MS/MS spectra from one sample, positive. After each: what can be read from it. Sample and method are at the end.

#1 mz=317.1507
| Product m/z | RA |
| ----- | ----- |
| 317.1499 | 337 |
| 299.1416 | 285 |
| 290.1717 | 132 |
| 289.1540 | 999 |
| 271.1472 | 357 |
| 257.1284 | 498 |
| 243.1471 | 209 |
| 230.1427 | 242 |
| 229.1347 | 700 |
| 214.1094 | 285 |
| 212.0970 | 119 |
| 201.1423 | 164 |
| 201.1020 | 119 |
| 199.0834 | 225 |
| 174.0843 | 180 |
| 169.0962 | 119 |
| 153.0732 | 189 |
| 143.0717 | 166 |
Mass differences fit H2O to 299.1416. Fragments: 257.1284 C15H17N2O2+, 229.1347 C14H17N2O+. Best ion formula, uncertain: C17H21N2O4+. Retention time: 3.1 min.

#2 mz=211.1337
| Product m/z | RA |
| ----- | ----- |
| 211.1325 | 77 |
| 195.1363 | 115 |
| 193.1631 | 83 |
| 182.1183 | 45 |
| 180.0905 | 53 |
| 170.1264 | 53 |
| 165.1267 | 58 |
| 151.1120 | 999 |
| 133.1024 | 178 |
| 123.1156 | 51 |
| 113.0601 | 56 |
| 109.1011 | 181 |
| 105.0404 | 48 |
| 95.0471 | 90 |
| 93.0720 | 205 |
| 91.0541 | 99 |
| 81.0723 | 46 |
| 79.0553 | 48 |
Mass differences fit C2H4O2 to 151.1120. The ion is C12H19O3+. A better scan would help confirm this. Retention time: 3.1 min.
Ranked candidates for C12H18O3 [M+H]+: Jasmonic acid, CCC=CCC1C(=O)CCC1CC(=O)O 0.19; CC1CC2=C(C1)C(CC(=O)O)OC(C)C2 0.03; none of these 0.78

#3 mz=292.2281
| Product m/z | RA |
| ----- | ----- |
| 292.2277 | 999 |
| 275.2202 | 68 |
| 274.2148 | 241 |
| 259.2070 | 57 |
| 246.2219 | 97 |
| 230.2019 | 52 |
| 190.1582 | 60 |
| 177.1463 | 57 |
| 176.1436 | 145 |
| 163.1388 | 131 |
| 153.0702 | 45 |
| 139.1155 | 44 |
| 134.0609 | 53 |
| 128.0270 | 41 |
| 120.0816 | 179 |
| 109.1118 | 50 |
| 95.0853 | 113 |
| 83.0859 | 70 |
The ion is C18H30NO2+. Retention time: 3.1 min.

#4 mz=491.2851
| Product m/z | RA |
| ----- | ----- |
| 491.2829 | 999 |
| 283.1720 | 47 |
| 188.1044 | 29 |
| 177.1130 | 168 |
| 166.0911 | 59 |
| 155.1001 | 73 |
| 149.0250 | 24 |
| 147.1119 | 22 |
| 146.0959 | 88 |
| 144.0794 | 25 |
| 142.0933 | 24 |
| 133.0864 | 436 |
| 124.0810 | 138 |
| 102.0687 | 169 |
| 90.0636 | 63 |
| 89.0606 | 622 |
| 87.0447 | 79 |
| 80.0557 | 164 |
Best ion formula, uncertain: C22H44NaO10+. Another ion of the same compound would help confirm this. Retention time: 3.1 min.

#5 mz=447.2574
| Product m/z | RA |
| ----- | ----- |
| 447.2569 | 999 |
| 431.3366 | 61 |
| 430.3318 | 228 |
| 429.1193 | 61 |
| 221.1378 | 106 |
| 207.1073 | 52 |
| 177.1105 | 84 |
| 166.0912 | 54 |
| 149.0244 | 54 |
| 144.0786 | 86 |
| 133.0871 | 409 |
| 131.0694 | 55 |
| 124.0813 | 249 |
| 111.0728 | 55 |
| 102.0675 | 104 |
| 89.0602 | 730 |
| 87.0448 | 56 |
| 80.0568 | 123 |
Small ions: 133.0871 C6H13O3+, 89.0602 C4H9O2+, 87.0448 C4H7O2+. Retention time: 3.1 min.

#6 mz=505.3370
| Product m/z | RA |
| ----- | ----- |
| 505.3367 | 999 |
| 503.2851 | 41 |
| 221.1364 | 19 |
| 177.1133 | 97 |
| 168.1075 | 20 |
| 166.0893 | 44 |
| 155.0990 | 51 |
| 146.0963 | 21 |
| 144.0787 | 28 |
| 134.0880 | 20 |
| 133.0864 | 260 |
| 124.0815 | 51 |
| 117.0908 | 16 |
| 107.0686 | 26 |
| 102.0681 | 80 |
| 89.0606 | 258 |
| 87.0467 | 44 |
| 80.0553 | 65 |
Small ions: 146.0963 C10H12N+, 133.0864 C6H13O3+, 89.0606 C4H9O2+. Retention time: 3.1 min.

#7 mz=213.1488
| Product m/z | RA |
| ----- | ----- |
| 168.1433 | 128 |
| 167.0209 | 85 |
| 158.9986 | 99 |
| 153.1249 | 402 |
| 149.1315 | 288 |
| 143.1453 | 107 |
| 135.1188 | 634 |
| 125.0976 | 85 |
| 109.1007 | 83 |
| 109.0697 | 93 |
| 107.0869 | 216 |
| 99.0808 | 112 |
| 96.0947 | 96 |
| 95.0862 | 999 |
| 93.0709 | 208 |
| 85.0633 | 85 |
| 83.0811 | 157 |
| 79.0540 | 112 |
The ion is C12H21O3+. Another ion of the same compound would help confirm this. Retention time: 3.2 min.

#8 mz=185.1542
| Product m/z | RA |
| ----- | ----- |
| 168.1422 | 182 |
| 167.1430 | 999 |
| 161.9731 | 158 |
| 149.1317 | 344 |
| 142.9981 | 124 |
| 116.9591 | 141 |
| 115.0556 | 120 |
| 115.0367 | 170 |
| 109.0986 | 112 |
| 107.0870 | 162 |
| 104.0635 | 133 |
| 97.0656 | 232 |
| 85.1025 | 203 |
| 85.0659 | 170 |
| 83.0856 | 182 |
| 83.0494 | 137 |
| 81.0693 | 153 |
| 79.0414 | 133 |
Mass differences fit H2O to 167.1430. Fragment formulas: 167.1430 C11H19O+, 97.0656 C6H9O+, 85.0659 C5H9O+, 83.0856 C6H11+, 83.0494 C5H7O+, 81.0693 C6H9+. Tentatively gamma-Undecalactone, CCCCCCCC1CCC(=O)O1 or a related isomer (C11H20O2, [M+H]+). Retention time: 3.2 min.

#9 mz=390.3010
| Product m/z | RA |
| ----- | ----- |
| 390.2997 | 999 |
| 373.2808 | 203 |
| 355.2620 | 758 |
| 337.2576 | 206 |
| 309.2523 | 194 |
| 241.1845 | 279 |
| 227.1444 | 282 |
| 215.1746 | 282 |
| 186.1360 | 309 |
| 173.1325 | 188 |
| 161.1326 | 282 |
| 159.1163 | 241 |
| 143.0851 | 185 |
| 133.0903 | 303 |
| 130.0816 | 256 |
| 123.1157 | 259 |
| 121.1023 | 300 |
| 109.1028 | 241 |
The ion is C24H40NO3+. Retention time: 3.3 min.

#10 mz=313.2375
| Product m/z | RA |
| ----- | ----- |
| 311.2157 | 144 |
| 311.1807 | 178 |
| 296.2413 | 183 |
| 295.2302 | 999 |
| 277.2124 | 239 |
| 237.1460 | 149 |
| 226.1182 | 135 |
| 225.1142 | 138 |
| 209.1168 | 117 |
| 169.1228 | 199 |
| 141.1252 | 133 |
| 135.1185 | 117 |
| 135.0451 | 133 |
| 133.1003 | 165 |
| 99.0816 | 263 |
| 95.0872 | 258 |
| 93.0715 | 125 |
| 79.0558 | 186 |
The ion is C18H33O4+. Much of the strong signal is not assigned to this ion. Retention time: 3.4 min.

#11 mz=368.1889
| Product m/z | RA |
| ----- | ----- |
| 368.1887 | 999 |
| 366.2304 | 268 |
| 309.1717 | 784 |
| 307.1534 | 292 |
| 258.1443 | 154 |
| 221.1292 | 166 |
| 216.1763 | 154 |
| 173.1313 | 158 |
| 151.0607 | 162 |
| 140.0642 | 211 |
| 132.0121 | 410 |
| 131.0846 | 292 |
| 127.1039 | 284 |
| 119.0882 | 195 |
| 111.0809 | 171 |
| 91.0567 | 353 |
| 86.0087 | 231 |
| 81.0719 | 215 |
The ion is C19H30NO4S+. A better scan would help confirm this. Retention time: 3.4 min.

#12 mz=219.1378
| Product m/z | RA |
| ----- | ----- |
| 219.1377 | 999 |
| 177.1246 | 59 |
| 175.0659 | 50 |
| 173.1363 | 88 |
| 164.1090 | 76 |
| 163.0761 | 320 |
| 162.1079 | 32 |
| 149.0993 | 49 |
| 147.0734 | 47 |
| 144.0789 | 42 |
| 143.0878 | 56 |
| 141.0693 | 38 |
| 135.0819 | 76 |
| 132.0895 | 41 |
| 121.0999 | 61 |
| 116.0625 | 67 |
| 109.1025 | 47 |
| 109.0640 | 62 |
Mass differences fit C4H8 to 163.0761. The ion is C14H19O2+. Retention time: 3.5 min.

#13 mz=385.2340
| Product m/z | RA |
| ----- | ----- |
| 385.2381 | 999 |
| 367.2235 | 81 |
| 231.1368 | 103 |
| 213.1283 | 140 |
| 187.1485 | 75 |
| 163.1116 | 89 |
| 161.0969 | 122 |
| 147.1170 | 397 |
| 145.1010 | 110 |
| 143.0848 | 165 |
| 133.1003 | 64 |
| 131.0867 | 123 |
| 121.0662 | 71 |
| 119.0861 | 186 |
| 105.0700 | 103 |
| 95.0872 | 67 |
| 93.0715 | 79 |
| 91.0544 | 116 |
Mass differences fit H2O to 367.2235. Small ions: 147.1170 C11H15+, 145.1010 C11H13+, 131.0867 C10H11+, 119.0861 C9H11+, 105.0700 C8H9+, 91.0544 C7H7+. Retention time: 3.5 min.

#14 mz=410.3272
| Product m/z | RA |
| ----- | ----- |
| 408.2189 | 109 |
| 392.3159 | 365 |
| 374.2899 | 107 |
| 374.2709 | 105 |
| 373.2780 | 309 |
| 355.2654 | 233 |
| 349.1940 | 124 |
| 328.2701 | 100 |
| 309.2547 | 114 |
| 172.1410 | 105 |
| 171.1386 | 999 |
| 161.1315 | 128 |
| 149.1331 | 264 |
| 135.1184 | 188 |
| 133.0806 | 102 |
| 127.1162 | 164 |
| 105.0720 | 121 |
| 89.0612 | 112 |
Main product ions: 392.3159 C24H42NO3+, 171.1386 C10H19O2+, 149.1331 C11H17+. The ion is C24H44NO4+. Retention time: 3.7 min.

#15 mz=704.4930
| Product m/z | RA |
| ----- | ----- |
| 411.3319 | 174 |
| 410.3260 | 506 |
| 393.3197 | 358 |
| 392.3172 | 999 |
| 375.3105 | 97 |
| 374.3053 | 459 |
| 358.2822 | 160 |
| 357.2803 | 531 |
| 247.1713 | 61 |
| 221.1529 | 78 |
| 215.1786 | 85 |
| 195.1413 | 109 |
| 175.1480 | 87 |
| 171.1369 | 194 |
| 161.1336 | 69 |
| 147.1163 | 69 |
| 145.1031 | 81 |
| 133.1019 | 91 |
Small ions: 161.1336 C12H17+, 133.1019 C10H13+. Retention time: 3.7 min.

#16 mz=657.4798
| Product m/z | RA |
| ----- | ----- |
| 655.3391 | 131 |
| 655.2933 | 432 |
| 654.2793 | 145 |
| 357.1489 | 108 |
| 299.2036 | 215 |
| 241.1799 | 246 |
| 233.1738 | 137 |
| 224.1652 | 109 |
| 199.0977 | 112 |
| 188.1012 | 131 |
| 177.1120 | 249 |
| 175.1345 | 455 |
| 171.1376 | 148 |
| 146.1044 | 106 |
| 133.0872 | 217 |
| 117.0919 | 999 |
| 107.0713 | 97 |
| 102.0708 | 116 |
Fragments: 175.1345 C9H19O3+, 117.0919 C6H13O2+. Likely PPG (11), CC(O)COC(C)COC(C)COC(C)COC(C)COC(C)COC(C)COC(C)COC(C)COC(C)COC(C)CO (C33H68O12, [M+H]+). Likely class: Organooxygen compounds. Retention time: 3.7 min.
Ranked candidates for C33H68O12 [M+H]+: PPG (11), CC(O)COC(C)COC(C)COC(C)COC(C)COC(C)COC(C)COC(C)COC(C)COC(C)COC(C)CO 0.83; none of these 0.17

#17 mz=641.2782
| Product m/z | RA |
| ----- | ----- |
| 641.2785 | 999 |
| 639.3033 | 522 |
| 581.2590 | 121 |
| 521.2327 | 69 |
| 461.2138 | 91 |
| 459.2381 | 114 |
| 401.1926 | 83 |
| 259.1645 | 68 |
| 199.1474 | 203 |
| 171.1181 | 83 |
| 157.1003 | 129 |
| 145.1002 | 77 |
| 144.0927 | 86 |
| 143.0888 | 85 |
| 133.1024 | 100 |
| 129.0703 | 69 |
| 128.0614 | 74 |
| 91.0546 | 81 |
Mass differences fit C2H4O2 to 581.2590, C6H12O6 to 461.2138. Small ions: 171.1181 C13H15+, 133.1024 C10H13+, 129.0703 C10H9+, 91.0546 C7H7+. Retention time: 3.8 min.

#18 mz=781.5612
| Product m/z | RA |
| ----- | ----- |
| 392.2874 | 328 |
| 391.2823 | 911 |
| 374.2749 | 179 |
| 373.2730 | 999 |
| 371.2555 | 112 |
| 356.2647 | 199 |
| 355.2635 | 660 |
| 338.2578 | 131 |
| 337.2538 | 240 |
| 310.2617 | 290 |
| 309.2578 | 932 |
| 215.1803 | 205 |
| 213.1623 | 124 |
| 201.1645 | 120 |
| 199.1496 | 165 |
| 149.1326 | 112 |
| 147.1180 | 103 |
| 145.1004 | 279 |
Best ion formula, uncertain: C48H77O8+. Another ion of the same compound would help confirm this. Retention time: 3.8 min.

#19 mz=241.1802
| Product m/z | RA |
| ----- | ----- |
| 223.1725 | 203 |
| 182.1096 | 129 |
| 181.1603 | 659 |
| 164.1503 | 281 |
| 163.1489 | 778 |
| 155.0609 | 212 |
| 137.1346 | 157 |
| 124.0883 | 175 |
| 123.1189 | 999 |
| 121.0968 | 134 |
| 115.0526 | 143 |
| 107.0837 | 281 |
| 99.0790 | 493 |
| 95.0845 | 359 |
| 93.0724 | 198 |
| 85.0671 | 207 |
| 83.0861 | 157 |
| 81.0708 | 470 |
Mass differences fit C2H4O2 to 181.1603. The ion is C14H25O3+. A better scan would help confirm this. Retention time: 3.8 min.

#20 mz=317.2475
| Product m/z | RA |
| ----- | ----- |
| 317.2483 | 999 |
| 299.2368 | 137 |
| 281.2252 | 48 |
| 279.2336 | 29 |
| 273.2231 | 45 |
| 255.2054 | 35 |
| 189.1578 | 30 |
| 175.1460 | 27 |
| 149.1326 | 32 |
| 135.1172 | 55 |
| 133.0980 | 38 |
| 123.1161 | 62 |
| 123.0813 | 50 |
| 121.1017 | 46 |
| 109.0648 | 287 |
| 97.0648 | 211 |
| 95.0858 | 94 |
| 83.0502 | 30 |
Mass differences fit H2O to 299.2368. [M+H]+ of C21H32O2; best candidate, uncertain: 20-hydroxypregn-4-en-3-one, CC(O)C1CCC2C3CCC4=CC(=O)CCC4(C)C3CCC12C. Likely class: Steroids and steroid derivatives. Retention time: 4.0 min.
Ranked candidates for C21H32O2 [M+H]+: 20-hydroxypregn-4-en-3-one, CC(O)C1CCC2C3CCC4=CC(=O)CCC4(C)C3CCC12C 0.53; Calusterone, CC1CC2=CC(=O)CCC2(C)C2CCC3(C)C(CCC3(C)O)C12 0.07; CC1CC2=CC(=O)CCC2(C)C2CCC3(C)C(O)CCC3C12C 0.04; none of these 0.36

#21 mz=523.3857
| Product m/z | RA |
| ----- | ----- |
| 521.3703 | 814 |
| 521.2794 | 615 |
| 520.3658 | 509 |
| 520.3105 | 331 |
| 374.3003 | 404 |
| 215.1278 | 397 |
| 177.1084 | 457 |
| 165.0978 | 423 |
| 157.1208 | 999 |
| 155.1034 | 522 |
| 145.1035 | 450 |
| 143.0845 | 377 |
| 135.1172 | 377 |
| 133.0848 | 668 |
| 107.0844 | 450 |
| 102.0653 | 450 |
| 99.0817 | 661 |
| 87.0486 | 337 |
Small ions: 135.1172 C10H15+. Retention time: 4.0 min.

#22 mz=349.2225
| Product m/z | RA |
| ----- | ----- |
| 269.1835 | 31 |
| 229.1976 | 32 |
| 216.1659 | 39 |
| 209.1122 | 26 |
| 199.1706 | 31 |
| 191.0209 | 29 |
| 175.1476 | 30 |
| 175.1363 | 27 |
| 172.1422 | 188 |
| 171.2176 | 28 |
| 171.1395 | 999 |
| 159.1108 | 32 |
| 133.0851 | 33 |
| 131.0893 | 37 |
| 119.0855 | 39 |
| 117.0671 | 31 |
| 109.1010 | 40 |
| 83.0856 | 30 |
Best ion formula, uncertain: C17H33O7+. Retention time: 4.0 min.

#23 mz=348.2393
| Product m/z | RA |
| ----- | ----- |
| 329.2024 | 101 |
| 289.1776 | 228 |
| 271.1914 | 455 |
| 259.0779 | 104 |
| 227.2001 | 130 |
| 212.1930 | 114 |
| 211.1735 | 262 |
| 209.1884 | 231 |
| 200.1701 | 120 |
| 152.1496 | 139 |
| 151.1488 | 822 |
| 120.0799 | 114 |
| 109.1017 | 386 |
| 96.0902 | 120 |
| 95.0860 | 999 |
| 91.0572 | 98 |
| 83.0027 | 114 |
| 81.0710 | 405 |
Best ion formula, uncertain: C17H34NO6+. Another ion of the same compound would help confirm this. Retention time: 4.1 min.

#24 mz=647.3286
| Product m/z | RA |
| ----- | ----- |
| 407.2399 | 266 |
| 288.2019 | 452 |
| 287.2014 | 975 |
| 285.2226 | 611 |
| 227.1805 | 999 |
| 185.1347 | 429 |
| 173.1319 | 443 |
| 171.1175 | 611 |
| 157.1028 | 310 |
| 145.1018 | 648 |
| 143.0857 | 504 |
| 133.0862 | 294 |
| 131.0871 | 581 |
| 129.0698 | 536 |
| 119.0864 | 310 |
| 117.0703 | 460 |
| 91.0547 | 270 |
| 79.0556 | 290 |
Small ions: 171.1175 C13H15+, 145.1018 C11H13+, 143.0857 C11H11+, 129.0698 C10H9+, 119.0864 C9H11+, 117.0703 C9H9+, 91.0547 C7H7+. Retention time: 4.1 min.

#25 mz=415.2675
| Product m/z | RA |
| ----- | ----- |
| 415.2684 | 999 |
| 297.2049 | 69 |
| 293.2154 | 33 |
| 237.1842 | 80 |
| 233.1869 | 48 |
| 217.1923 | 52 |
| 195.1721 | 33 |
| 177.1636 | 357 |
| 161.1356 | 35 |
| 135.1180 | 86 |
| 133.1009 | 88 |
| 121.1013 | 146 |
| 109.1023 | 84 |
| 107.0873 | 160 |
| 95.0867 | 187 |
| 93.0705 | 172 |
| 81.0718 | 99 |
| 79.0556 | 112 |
Small ions: 135.1180 C10H15+, 133.1009 C10H13+, 121.1013 C9H13+, 109.1023 C8H13+, 93.0705 C7H9+. Retention time: 4.2 min.

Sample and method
Source: Homo sapiens
Mass spectrometer: maXis
Method: maXis QTOF LC-MS
Data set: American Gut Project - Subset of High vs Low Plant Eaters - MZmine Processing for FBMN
